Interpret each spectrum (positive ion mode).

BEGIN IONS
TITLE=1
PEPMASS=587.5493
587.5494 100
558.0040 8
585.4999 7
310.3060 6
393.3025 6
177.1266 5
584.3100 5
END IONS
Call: Composition C36H72N2NaO2+; not identified further. This ion alone may not settle the call. Elutes at 10.3 min.

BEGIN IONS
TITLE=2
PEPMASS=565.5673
310.3107 100 C20H40NO+
282.2788 71 C18H36NO+
299.3048 39 C18H39N2O+
311.3147 21
327.3369 21 C20H43N2O+
283.2836 19
309.3282 17 C20H41N2+
565.5682 15 precursor
281.2966 13 C18H37N2+
563.3771 12
END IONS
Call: Likely N-[2-(hexadecanoylamino)ethyl]octadecanamide, CCCCCCCCCCCCCCCCCC(=O)NCCNC(=O)CCCCCCCCCCCCCCC or a close isomer (C36H72N2O2, [M+H]+). Likely class: Fatty Acyls. Elutes at 10.4 min.
Chance of each structure for C36H72N2O2 [M+H]+: 73% N-[2-(hexadecanoylamino)ethyl]octadecanamide, CCCCCCCCCCCCCCCCCC(=O)NCCNC(=O)CCCCCCCCCCCCCCC; 27% none of these

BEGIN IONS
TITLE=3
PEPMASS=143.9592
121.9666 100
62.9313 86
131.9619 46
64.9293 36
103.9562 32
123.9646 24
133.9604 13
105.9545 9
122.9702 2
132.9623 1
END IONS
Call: Likely inorganic or metal-containing ion. Elutes at 10.5 min.

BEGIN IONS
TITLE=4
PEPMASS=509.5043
282.2787 100 C18H36NO+
254.2478 98 C16H32NO+
283.2831 23
255.2504 19
310.3100 15 C20H40NO+
299.3058 15 C18H39N2O+
271.2727 13
226.2164 13 C14H28NO+
253.2629 12 C16H33N2+
281.2960 12 C18H37N2+
END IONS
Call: Tentatively N-[2-(tetradecanoylamino)ethyl]hexadecanamide, CCCCCCCCCCCCCCCC(=O)NCCNC(=O)CCCCCCCCCCCCC or a related isomer (C32H64N2O2, [M+H]+). Likely class: Fatty Acyls. Elutes at 10.6 min.
Chance of each structure for C32H64N2O2 [M+H]+: 50% N-[2-(tetradecanoylamino)ethyl]hexadecanamide, CCCCCCCCCCCCCCCC(=O)NCCNC(=O)CCCCCCCCCCCCC; 50% none of these

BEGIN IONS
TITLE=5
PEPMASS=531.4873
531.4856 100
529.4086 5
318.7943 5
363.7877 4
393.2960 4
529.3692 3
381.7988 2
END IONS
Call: Composition C32H64N2NaO2+; not identified further. This ion alone may not settle the call. Elutes at 10.6 min.

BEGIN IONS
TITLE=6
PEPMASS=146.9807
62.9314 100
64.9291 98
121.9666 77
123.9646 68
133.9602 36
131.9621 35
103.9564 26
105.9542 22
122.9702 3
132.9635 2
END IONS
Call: Likely inorganic or metal-containing ion. Elutes at 10.8 min.

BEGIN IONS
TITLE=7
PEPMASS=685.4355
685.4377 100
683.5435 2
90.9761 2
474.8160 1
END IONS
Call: Composition C42H63NaO4P+; not identified further. This ion alone may not settle the call. Elutes at 11.2 min.

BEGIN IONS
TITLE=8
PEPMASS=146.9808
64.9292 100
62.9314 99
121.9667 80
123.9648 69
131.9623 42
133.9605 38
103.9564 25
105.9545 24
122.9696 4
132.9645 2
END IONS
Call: Likely inorganic or metal-containing ion. Elutes at 11.3 min.

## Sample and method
Acquired on: maXis
Study design: Fecal metabolomics of captive cheetahs, some with cheetah liver necrosis syndrome, during a diet change, plus diet and environmental samples.
Sample: run type: blank
Project: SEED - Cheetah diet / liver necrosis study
